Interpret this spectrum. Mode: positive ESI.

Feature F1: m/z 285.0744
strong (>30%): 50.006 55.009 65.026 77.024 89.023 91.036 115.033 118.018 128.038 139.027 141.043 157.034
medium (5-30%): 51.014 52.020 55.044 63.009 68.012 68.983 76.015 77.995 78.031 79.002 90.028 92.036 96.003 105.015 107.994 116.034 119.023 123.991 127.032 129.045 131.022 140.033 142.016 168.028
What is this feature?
The ion is C16H13O5+. A better scan would help confirm this. Some main peaks are unassigned, so the spectrum may be mixed. Retention time: 88 s.

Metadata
Organism or sample type: Antarctic bacteria
MS platform: Agilent QTOF
Medium: IMA
Treatment: sodium nitroprusside (SNP)
Study: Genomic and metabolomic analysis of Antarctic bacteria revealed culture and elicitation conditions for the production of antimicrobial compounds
